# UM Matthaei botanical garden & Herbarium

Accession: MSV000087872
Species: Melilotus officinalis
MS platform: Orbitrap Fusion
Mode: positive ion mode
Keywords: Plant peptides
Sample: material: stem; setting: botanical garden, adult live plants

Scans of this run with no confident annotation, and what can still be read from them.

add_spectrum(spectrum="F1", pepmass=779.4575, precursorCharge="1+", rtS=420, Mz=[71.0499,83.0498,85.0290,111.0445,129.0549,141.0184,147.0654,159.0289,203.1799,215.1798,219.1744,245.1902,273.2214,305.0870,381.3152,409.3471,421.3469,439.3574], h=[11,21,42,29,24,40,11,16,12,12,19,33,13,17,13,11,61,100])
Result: Ion C42H67O13+, likely [M+H]+ of C42H66O13; structure open. Class: Prenol lipids. (p = 0.89).
Assigned peaks: 71.0499 C4H7O+; 83.0498 C5H7O+; 85.0290 C4H5O2+; 111.0445 C6H7O2+; 129.0549 C6H9O3+; 141.0184 C6H5O4+; 147.0654 C6H11O4+; 159.0289 C6H7O5+; 203.1799 C15H23+; 215.1798 C16H23+; 219.1744 C15H23O+; 245.1902 C17H25O+; 273.2214 C19H29O+; 305.0870 C12H17O9+; 381.3152 C27H41O+; 409.3471 C29H45O+; 421.3469 C30H45O+; 439.3574 C30H47O2+

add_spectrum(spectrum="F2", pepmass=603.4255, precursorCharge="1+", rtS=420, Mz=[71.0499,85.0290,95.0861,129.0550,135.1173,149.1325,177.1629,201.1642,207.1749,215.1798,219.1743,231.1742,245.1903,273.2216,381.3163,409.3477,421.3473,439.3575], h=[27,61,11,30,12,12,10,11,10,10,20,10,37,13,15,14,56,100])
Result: Ion C36H59O7+, likely [M+H]+ of C36H58O7; structure open. Class: Prenol lipids. (p = 0.82).
Assigned peaks: 71.0499 C4H7O+; 85.0290 C4H5O2+; 95.0861 C7H11+; 129.0550 C6H9O3+; 135.1173 C10H15+; 149.1325 C11H17+; 201.1642 C15H21+; 207.1749 C14H23O+; 215.1798 C16H23+; 219.1743 C15H23O+; 231.1742 C16H23O+; 245.1903 C17H25O+; 273.2216 C19H29O+; 381.3163 C27H41O+; 409.3477 C29H45O+; 421.3473 C30H45O+; 439.3575 C30H47O2+

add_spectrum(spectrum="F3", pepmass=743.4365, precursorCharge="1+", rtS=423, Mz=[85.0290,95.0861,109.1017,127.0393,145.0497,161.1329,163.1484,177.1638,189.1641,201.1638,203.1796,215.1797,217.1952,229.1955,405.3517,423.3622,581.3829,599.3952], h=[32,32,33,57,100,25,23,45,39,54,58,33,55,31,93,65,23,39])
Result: Mass differences fit C6H10O5 to 581.3829. Candidate ion formulas, none certain: C42H63O11+ 0.63. The first would be C42H62O11 as [M+H]+. If C42H63O11+: main product ions: 599.3952 C36H55O7+, 581.3829 C36H53O6+, 423.3622 C30H47O+, 405.3517 C30H45+, 229.1955 C17H25+, 217.1952 C16H25+, 215.1797 C16H23+, 203.1796 C15H23+, 201.1638 C15H21+, 189.1641 C14H21+, 177.1638 C13H21+, 163.1484 C12H19+, 161.1329 C12H17+, 145.0497 C6H9O4+, 127.0393 C6H7O3+, 109.1017 C8H13+, 95.0861 C7H11+, 85.0290 C4H5O2+. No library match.

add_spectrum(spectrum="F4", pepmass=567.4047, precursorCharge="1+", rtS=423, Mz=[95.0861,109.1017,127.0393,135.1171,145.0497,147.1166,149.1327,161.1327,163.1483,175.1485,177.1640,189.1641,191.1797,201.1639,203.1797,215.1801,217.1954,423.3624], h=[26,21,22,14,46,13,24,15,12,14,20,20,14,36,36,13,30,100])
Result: Tentative composition C36H55O5+. Class: Prenol lipids. (p = 0.84).
Assigned peaks: 95.0861 C7H11+; 109.1017 C8H13+; 127.0393 C6H7O3+; 135.1171 C10H15+; 145.0497 C6H9O4+; 147.1166 C11H15+; 149.1327 C11H17+; 161.1327 C12H17+; 163.1483 C12H19+; 175.1485 C13H19+; 177.1640 C13H21+; 189.1641 C14H21+; 191.1797 C14H23+; 201.1639 C15H21+; 203.1797 C15H23+; 215.1801 C16H23+; 217.1954 C16H25+; 423.3624 C30H47O+

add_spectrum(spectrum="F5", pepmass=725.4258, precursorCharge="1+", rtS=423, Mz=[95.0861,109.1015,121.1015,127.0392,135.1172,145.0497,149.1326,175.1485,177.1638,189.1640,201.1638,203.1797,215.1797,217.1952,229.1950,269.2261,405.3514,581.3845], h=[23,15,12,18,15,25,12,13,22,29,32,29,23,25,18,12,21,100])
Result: Candidate ion formulas, none certain: C42H61O10+ 0.72. The first would be C42H60O10 as [M+H]+. If C42H61O10+: fragments: 581.3845 C36H53O6+, 405.3514 C30H45+, 269.2261 C20H29+, 229.1950 C17H25+, 217.1952 C16H25+, 215.1797 C16H23+, 203.1797 C15H23+, 201.1638 C15H21+, 189.1640 C14H21+, 177.1638 C13H21+, 175.1485 C13H19+, 149.1326 C11H17+, 145.0497 C6H9O4+, 135.1172 C10H15+, 127.0392 C6H7O3+, 121.1015 C9H13+, 109.1015 C8H13+, 95.0861 C7H11+. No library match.

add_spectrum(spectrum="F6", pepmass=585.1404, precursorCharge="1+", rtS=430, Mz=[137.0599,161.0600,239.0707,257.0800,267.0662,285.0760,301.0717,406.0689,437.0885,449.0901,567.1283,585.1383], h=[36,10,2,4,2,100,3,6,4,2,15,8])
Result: Mass differences fit H2O to 567.1283. Candidate ion formulas, none certain: C32H25O11+ 0.56; C20H29N2O18+ 0.36. The first would be C32H24O11 as [M+H]+. If C32H25O11+: main product ions: 567.1283 C32H23O10+, 285.0760 C16H13O5+, 257.0800 C15H13O4+, 161.0600 C10H9O2+, 137.0599 C8H9O2+. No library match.

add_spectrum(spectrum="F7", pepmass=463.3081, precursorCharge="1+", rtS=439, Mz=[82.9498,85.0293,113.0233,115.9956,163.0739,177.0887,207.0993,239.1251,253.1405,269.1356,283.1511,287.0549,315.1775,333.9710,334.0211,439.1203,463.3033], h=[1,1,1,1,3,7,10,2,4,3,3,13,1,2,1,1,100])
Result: Fragments with one fitting formula: 113.0233 C5H5O3+, 85.0293 C4H5O2+. Formula: undetermined. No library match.

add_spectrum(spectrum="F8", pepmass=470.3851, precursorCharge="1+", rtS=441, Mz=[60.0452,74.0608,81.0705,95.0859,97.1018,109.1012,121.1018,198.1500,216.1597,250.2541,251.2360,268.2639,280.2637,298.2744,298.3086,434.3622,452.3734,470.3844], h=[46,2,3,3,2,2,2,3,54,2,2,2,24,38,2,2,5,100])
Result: A weak lead: Cer 27:2;O4, C27H51NO5, [M+H]+. (p = 0.57).
Assigned peaks: 60.0452 C2H6NO+; 81.0705 C6H9+; 95.0859 C7H11+; 97.1018 C7H13+; 198.1500 C11H20NO2+; 216.1597 C11H22NO3+; 280.2637 C18H34NO+; 298.2744 C18H36NO2+; 452.3734 C27H50NO4+; 470.3844 precursor

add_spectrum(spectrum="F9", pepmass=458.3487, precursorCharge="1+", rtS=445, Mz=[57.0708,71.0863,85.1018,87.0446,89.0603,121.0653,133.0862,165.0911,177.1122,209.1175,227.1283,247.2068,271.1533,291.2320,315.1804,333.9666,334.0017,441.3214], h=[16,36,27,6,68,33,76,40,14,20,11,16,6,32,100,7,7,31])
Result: [M+NH4]+ of C25H44O6; a weak lead is CCCCCCCCCc1ccc(OCCOCCOCCOCCOCCO)cc1 or something close to it. Class: Benzene and substituted derivatives. (p = 0.51).
Assigned peaks: 57.0708 C4H9+; 71.0863 C5H11+; 85.1018 C6H13+; 87.0446 C4H7O2+; 121.0653 C8H9O+; 165.0911 C10H13O2+; 209.1175 C12H17O3+; 227.1283 C12H19O4+; 247.2068 C17H27O+; 271.1533 C14H23O5+; 315.1804 C16H27O6+; 441.3214 C25H45O6+
Structure candidates for C25H44O6 [M+NH4]+, most likely first: CCCCCCC(C)(C)c1ccc(OCCOCCOCCOCCOCCO)cc1: 28%; CCCCCCCCCc1ccc(OCCOCCOCCOCCOCCO)cc1: 14%; none of these: 58%

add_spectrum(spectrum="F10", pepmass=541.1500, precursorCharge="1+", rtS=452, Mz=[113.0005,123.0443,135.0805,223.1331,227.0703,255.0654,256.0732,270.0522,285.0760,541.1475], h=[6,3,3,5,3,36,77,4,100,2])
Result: Tentative composition C31H25O9+. Class: Naphthopyrans. (p = 0.81).
Assigned peaks: 255.0654 C15H11O4+; 256.0732 C15H12O4+•; 285.0760 C16H13O5+; 541.1475 precursor
Structure candidates for C31H24O9 [M+H]+, most likely first: COc1cc(OC)c2c(c1)c(-c1cc3c(cc1OC)cc(O)c1c(=O)cc(C)oc13)c(O)c1c(=O)cc(C)oc12: 18%; none of these: 82%

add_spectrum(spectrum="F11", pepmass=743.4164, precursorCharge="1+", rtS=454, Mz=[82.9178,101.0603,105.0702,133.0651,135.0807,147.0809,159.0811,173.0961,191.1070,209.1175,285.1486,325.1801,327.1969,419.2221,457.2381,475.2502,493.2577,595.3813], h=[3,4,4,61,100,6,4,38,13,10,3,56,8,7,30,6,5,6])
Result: Fragments with one fitting formula: 135.0807 C9H11O+. Candidate ion formulas, none certain: C45H59O9+ 0.44. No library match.

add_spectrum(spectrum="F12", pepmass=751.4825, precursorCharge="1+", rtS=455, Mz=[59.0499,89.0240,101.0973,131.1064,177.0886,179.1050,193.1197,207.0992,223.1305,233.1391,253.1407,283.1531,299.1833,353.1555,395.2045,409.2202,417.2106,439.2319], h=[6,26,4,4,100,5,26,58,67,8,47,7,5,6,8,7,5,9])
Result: Fragments with one fitting formula: 89.0240 C3H5O3+, 59.0499 C3H7O+. Formula: undetermined. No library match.

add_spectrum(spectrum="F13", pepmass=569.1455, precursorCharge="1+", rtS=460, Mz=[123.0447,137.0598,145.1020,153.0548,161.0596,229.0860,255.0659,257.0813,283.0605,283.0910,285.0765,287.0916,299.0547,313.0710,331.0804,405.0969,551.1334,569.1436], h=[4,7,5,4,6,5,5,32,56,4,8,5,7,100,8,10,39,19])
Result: Ion C32H25O10+, likely [M+H]+ of C32H24O10; structure open. (p = 0.72).
Assigned peaks: 137.0598 C8H9O2+; 145.1020 C11H13+; 153.0548 C8H9O3+; 161.0596 C10H9O2+; 229.0860 C14H13O3+; 255.0659 C15H11O4+; 257.0813 C15H13O4+; 283.0605 C16H11O5+; 285.0765 C16H13O5+; 287.0916 C16H15O5+; 299.0547 C16H11O6+; 313.0710 C17H13O6+; 331.0804 C17H15O7+; 405.0969 C23H17O7+; 551.1334 C32H23O9+; 569.1436 precursor

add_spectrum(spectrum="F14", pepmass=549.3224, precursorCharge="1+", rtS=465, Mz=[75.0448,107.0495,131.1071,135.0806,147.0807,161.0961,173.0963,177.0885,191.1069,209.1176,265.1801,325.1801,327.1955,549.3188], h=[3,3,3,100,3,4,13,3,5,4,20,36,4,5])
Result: Tentative composition C34H45O6+. (p = 0.54).
Assigned peaks: 135.0806 C9H11O+; 173.0963 C12H13O+; 191.1069 C12H15O2+; 265.1801 C16H25O3+; 325.1801 C21H25O3+; 549.3188 precursor

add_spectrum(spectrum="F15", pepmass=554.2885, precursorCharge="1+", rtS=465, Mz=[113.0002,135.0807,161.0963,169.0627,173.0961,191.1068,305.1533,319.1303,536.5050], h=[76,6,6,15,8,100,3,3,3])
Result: Tentative composition C28H45NO8P+. (p = 0.54).
Assigned peaks: 113.0002 CH6O4P+; 135.0807 C9H11O+; 161.0963 C11H13O+; 169.0627 C5H14O4P+; 173.0961 C12H13O+; 191.1068 C12H15O2+

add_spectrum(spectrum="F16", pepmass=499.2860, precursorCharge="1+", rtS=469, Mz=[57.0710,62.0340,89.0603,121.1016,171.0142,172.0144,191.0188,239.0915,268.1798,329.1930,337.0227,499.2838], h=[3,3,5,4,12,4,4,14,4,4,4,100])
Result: Fragments with one fitting formula: 121.1016 C9H13+, 89.0603 C4H9O2+. Possible markers: 89.0603 (polyethylene glycol unit). Formula: undetermined. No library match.

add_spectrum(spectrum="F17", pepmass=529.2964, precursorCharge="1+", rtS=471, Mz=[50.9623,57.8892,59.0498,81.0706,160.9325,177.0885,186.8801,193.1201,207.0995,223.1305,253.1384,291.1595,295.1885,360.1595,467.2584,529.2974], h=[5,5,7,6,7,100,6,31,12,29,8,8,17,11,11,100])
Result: Fragments with one fitting formula: 81.0706 C6H9+, 59.0498 C3H7O+. Formula: undetermined. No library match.

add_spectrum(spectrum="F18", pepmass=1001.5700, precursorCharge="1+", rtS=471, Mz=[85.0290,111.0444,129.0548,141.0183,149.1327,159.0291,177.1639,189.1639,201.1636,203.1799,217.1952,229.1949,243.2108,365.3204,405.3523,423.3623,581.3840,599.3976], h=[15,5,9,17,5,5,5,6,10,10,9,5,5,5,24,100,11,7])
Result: Fragments with one fitting formula: 129.0548 C6H9O3+, 111.0444 C6H7O2+, 85.0290 C4H5O2+. Formula: undetermined. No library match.

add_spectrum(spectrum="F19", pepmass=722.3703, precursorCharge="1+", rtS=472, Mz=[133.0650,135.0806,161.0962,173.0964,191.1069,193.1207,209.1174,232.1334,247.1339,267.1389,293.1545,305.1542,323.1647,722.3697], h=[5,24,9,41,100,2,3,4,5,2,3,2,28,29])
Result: Fragments with one fitting formula: 135.0806 C9H11O+. Candidate ion formulas, none certain: C44H52NO8+ 0.22. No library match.

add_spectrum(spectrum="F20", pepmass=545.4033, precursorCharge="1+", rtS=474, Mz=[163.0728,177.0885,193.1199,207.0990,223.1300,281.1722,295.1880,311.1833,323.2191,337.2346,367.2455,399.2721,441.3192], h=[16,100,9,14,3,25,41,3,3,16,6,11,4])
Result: Tentative composition C26H53N6O6+. (p = 0.54).
Assigned peaks: 163.0728 C6H7N6+; 177.0885 C7H9N6+; 193.1199 C8H13N6+; 207.0990 C8H11N6O+; 337.2346 C15H33N2O6+; 399.2721 C18H35N6O4+

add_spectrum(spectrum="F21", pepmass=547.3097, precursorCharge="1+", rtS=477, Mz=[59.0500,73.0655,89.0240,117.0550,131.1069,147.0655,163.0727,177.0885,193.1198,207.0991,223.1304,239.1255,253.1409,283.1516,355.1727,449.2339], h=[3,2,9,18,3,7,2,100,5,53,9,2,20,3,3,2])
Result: Fragments with one fitting formula: 117.0550 C5H9O3+, 89.0240 C3H5O3+. Formula: undetermined. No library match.

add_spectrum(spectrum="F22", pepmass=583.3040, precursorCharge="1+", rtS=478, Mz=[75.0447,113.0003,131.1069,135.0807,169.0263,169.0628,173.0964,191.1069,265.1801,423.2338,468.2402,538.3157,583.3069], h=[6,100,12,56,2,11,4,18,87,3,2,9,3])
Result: Ion C30H48O9P+, likely [M+H]+ of C30H47O9P; structure open. Class: Benzene and substituted derivatives. (p = 0.89).
Assigned peaks: 75.0447 C3H7O2+; 113.0003 CH6O4P+; 131.1069 C7H15O2+; 135.0807 C9H11O+; 169.0628 C5H14O4P+; 173.0964 C12H13O+; 191.1069 C12H15O2+; 265.1801 C16H25O3+; 583.3069 precursor
Structure candidates for C30H47O9P [M+H]+, most likely first: CCCCOCC(O)COc1ccc(C(C)(C)c2ccc(OCC(O)COP(=O)(OC)OCCCC)cc2)cc1 (in silico): 16%; none of these: 84%

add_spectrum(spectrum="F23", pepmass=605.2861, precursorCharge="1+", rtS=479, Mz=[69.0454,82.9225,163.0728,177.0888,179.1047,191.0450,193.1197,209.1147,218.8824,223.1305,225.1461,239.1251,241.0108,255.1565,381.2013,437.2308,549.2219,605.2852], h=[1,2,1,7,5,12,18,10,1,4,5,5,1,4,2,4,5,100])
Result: Ion C30H47NaO9P+, likely [M+Na]+ of C30H47O9P; structure open. Class: Benzene and substituted derivatives. Another ion of the same compound would help confirm this. (p = 0.83).
Assigned peaks: 163.0728 C8H12NaO2+; 177.0888 C9H14NaO2+; 179.1047 C9H16NaO2+; 191.0450 C5H13NaO4P+; 193.1197 C10H18NaO2+; 209.1147 C10H18NaO3+; 223.1305 C11H20NaO3+; 225.1461 C11H22NaO3+; 239.1251 C11H20NaO4+; 255.1565 C12H24NaO4+; 381.2013 C15H35NaO7P+; 549.2219 C26H39NaO9P+; 605.2852 precursor

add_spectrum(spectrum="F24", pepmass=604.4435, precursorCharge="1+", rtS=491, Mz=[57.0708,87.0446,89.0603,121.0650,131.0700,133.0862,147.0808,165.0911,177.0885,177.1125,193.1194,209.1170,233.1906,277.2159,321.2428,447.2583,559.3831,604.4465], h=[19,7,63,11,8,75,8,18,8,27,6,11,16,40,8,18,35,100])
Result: Fragments with one fitting formula: 133.0862 C6H13O3+, 121.0650 C8H9O+, 89.0603 C4H9O2+, 87.0446 C4H7O2+, 57.0708 C4H9+. Possible markers: 133.0862 (polyethylene glycol unit), 89.0603 (polyethylene glycol unit). Candidate ion formulas, none certain: C32H62NO9+ 0.35. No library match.

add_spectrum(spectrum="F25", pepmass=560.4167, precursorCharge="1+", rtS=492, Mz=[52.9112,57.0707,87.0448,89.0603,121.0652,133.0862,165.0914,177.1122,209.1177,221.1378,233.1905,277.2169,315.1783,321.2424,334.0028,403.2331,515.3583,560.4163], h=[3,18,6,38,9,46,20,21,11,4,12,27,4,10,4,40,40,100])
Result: Tentatively CCOCCOCCOCCOCCOCCOCCOCCOc1ccc(C(C)(C)CC(C)(C)C)cc1 (C30H54O8, [M+NH4]+). Class: Benzene and substituted derivatives. (p = 0.55).
Assigned peaks: 57.0707 C4H9+; 87.0448 C4H7O2+; 121.0652 C8H9O+; 165.0914 C10H13O2+; 209.1177 C12H17O3+; 233.1905 C16H25O+; 277.2169 C18H29O2+; 403.2331 C20H35O8+; 515.3583 C28H51O8+; 560.4163 precursor
Structure candidates for C30H54O8 [M+NH4]+, most likely first: CCOCCOCCOCCOCCOCCOCCOCCOc1ccc(C(C)(C)CC(C)(C)C)cc1: 55%; none of these: 45%
